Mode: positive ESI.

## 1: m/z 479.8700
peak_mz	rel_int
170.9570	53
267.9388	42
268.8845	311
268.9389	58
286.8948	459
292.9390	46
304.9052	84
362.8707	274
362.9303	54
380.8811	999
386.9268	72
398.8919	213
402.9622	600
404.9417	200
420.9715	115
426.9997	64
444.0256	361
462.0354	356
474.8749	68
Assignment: Reads as inorganic or metal-containing ion. Observed at 6.0 min.

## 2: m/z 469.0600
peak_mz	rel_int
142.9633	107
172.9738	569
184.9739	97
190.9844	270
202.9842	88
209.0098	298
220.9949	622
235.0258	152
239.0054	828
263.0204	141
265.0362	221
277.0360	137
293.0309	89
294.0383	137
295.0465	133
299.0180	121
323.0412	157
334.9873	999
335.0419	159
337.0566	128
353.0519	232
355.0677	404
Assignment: Reads as metal adduct ion. Observed at 6.1 min.

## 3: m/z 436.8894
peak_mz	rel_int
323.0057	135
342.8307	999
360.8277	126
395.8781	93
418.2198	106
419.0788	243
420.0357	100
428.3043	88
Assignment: Reads as inorganic or metal-containing ion. A better scan would help confirm this. Observed at 6.2 min.

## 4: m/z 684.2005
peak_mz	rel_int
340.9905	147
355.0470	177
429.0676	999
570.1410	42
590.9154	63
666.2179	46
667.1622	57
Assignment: Reads as siloxane background ion. A better scan would help confirm this. Observed at 6.2 min.

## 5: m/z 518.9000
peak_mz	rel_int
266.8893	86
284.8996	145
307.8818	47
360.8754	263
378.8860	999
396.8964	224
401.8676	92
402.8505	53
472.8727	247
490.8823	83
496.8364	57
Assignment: Reads as inorganic or metal-containing ion. Observed at 6.2 min.

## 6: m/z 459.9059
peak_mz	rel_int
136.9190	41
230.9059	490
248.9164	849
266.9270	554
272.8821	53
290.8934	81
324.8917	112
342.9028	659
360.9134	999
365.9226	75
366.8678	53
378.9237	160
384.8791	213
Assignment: Reads as inorganic or metal-containing ion. Observed at 6.3 min.

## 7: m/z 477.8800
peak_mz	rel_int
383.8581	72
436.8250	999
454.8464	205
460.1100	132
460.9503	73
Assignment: Reads as inorganic or metal-containing ion. A better scan would help confirm this. Observed at 6.3 min.

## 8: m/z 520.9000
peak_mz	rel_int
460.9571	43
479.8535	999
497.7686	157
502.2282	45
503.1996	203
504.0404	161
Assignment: Reads as inorganic or metal-containing ion. A better scan would help confirm this. Observed at 6.3 min.

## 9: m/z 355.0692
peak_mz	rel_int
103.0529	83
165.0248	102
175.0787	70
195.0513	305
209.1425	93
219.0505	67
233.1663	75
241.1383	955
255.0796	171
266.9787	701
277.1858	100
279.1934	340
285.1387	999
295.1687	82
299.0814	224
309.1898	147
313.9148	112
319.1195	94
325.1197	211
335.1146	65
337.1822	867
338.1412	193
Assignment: Reads as siloxane background ion. A better scan would help confirm this. Observed at 6.4 min.

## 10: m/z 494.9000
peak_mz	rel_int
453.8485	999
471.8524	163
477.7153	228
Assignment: Reads as inorganic or metal-containing ion. A better scan would help confirm this. Observed at 6.5 min.

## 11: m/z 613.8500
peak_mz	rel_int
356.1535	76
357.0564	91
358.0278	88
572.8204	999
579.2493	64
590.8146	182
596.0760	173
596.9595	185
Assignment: Reads as inorganic or metal-containing ion. A better scan would help confirm this. Observed at 6.7 min.

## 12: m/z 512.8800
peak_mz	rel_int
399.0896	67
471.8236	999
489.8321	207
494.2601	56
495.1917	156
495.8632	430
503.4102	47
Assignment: Reads as inorganic or metal-containing ion. A better scan would help confirm this. Observed at 6.7 min.

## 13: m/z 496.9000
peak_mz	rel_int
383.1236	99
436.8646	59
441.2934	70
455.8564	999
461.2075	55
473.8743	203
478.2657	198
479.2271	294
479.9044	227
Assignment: Reads as inorganic or metal-containing ion. A better scan would help confirm this. Observed at 6.9 min.

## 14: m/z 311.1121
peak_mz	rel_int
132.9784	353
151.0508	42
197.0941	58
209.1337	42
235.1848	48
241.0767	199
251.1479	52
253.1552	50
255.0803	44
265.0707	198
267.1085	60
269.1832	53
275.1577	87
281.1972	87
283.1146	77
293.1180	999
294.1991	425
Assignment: Ion formula probably C16H15N4O3+. A better scan would help confirm this. Much of the strong signal is not assigned to this ion. Observed at 7.0 min.

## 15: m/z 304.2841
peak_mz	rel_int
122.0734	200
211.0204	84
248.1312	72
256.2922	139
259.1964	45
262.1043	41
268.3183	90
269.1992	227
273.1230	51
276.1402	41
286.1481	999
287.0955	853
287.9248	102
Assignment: Ion formula probably C17H38NO3+. A better scan would help confirm this. Much of the strong signal is not assigned to this ion. Observed at 7.1 min.

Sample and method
Source: Homo sapiens
Instrument: LTQ Orbitrap Velos
Preparation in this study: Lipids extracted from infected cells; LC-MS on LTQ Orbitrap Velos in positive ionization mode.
Material: cells
Dose: MOI 5
Method: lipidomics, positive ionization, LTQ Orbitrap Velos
Treatment: mock infection
Time: 60 h post-infection
Strain: 2B4
Title: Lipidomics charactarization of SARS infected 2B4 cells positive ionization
